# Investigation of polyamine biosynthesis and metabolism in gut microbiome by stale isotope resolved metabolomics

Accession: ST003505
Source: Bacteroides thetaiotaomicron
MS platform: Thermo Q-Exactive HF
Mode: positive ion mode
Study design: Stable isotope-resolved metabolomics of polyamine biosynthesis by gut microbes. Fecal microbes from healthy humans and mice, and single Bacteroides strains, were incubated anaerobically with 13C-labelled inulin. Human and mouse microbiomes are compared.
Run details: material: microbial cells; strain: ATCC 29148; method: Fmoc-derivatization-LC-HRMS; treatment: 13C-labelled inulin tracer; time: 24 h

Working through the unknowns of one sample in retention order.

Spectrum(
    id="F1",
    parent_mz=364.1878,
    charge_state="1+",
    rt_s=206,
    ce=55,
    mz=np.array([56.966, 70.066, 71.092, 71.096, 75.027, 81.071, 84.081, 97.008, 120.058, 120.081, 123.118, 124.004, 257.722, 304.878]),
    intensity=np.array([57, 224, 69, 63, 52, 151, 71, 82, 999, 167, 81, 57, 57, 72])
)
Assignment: By mass alone: 123.118 C9H15+, 120.081 C8H10N+, 84.081 C5H10N+, 81.071 C6H9+, 70.066 C4H8N+.

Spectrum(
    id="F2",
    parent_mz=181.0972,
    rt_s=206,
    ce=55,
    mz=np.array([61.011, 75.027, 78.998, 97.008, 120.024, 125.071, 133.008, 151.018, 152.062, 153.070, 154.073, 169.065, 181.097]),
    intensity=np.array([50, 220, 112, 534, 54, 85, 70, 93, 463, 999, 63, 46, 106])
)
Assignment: Ion formula probably C9H13N2O2+. Much of the strong signal is not assigned to this ion. The spectrum may be mixed.

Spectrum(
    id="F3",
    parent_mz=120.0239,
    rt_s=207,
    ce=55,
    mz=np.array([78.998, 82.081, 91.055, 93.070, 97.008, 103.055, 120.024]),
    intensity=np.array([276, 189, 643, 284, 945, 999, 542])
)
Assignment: No confident match or formula.
